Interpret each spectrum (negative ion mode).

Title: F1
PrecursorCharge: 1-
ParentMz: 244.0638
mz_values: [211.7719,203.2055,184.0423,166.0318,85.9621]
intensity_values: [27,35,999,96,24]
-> Ion formula C10H14NO4S-; adduct and structure open. A better scan would help confirm this. RT = 12.0 min Collision energy 30.
Annotated peaks: m/z 166.0318 C8H8NOS- (C2H6O3 lost); m/z 184.0423 C8H10NO2S- (C2H4O2 lost)

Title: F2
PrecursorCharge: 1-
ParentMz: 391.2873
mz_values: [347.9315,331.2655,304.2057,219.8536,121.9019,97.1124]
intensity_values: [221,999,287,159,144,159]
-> Neutral losses: C2H4O2 to 331.2655. Ranked ion formulas (unconfirmed): C21H43O4S- (score 0.13, explains 48%). RT = 12.1 min Collision energy 30.

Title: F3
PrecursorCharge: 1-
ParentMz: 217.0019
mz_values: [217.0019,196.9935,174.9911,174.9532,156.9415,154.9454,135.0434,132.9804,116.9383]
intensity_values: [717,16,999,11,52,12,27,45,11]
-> Neutral losses: C2H2O to 174.9911. Ranked ion formulas (unconfirmed): C6H6N2O5P- (score 0.14, explains 59%). RT = 12.0 min Collision energy 30.

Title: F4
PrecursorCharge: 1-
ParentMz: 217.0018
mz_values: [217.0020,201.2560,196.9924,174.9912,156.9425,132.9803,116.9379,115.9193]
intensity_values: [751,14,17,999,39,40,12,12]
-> Neutral losses: C2H2O to 174.9912. Ranked ion formulas (unconfirmed): C6H6N2O5P- (score 0.15, explains 64%). RT = 12.0 min Collision energy 30.

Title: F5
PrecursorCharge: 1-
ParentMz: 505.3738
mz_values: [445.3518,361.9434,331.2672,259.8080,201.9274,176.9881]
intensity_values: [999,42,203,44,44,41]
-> Tentative composition C27H53O8-. RT = 12.1 min Collision energy 30.
Annotated peaks: m/z 445.3518 C25H49O6- (C2H4O2 lost)

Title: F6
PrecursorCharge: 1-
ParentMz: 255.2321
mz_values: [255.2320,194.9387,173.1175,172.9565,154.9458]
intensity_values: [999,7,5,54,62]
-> Tentative composition C16H31O2-. RT = 12.0 min Collision energy 30.

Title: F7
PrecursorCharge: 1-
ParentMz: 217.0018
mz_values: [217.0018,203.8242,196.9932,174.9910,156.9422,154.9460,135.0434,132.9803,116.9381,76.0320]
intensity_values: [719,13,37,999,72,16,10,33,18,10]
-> Neutral losses: C2H2O to 174.9910. Ranked ion formulas (unconfirmed): C7H6ClN2O4- (score 0.19, explains 58%). RT = 12.1 min Collision energy 30.

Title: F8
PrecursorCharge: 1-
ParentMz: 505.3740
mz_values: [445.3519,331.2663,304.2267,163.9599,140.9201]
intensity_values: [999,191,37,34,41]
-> Ion formula C27H53O8-; adduct and structure open. A better scan would help confirm this. RT = 12.0 min Collision energy 30.
Annotated peaks: m/z 445.3519 C25H49O6- (C2H4O2 lost)

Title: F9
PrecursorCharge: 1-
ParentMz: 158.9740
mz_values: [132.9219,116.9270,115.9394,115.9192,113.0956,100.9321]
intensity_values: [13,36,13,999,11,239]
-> Reads as inorganic or metal-containing ion. RT = 12.0 min Collision energy 30.

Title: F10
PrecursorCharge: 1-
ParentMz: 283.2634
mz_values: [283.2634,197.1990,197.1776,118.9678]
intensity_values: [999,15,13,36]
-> Ion formula C18H35O2-; adduct and structure open. RT = 12.0 min Collision energy 30.

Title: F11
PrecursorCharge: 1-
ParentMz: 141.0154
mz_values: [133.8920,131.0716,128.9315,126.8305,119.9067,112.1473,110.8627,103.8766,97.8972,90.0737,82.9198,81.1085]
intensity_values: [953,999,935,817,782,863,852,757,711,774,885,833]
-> Reads as inorganic or metal-containing ion. RT = 12.1 min Collision energy 30.

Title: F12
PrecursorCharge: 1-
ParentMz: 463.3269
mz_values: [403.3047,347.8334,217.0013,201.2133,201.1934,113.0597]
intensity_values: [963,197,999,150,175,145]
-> Tentative composition C24H47O8-. A better scan would help confirm this. Much of the strong signal is not assigned to this ion. RT = 12.0 min Collision energy 30.

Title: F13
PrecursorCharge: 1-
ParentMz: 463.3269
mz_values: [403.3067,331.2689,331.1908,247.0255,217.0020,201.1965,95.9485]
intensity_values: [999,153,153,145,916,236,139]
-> Tentative composition C24H47O8-. A better scan would help confirm this. Much of the strong signal is not assigned to this ion. RT = 12.1 min Collision energy 30.

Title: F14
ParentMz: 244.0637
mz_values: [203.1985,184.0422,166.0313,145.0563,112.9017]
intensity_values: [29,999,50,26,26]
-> Ion formula C10H14NO4S-; adduct and structure open. A better scan would help confirm this. RT = 12.0 min Collision energy 30.
Annotated peaks: m/z 166.0313 C8H8NOS- (C2H6O3 lost); m/z 184.0422 C8H10NO2S- (C2H4O2 lost)

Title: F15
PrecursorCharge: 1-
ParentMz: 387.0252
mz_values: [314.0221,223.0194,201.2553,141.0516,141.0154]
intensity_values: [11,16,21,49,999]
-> Probably not a sample metabolite as such: salt cluster ion, C10H15O10Na4-. RT = 12.1 min Collision energy 30.

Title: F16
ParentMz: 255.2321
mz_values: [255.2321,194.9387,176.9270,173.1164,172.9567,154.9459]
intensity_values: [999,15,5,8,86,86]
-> Tentative composition C16H31O2-. RT = 12.0 min Collision energy 30.

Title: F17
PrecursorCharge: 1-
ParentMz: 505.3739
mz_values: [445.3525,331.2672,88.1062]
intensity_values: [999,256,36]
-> Tentative composition C27H53O8-. RT = 12.0 min Collision energy 30.
Annotated peaks: m/z 445.3525 C25H49O6- (C2H4O2 lost)

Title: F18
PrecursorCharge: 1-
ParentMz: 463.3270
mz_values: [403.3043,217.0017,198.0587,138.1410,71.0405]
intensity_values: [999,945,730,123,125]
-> Tentative composition C24H47O8-. A better scan would help confirm this. Much of the strong signal is not assigned to this ion. RT = 12.0 min Collision energy 30.

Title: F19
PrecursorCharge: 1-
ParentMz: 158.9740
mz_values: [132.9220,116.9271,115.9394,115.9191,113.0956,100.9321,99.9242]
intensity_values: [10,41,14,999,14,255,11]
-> Reads as inorganic or metal-containing ion. RT = 12.1 min Collision energy 30.

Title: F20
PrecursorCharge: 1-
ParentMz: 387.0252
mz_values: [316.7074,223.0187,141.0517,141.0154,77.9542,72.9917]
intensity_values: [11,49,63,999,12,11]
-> Probably not a sample metabolite as such: salt cluster ion, C10H15O10Na4-. RT = 12.0 min Collision energy 30.

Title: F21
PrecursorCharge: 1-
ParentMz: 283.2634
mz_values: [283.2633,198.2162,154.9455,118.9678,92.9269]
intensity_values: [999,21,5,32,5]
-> Ion formula C18H35O2-; adduct and structure open. RT = 12.0 min Collision energy 30.

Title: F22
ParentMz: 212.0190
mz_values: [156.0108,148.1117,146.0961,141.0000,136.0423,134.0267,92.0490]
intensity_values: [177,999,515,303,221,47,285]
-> No confident match or formula. The spectrum may be mixed. RT = 12.0 min Collision energy 30.

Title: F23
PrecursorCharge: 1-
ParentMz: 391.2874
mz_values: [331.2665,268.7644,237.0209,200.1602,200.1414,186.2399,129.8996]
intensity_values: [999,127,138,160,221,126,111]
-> Neutral losses: C2H4O2 to 331.2665. Ranked ion formulas (unconfirmed): C21H43O4S- (score 0.21, explains 57%). RT = 12.0 min Collision energy 30.

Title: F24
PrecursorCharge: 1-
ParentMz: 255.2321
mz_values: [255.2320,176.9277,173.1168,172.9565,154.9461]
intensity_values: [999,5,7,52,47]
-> Tentative composition C16H31O2-. RT = 12.1 min Collision energy 30.

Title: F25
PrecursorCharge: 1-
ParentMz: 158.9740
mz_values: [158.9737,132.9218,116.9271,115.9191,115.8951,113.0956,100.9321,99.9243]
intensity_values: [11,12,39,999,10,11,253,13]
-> Reads as inorganic or metal-containing ion. RT = 12.0 min Collision energy 30.

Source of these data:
Organism or sample type: Homo sapiens
Acquired on: Thermo Q Exactive Plus Orbitrap
This injection: time: time point 3; material: jejunum lumen supernatant; method: CSH, negative mode; factor: Time point 3
Dataset: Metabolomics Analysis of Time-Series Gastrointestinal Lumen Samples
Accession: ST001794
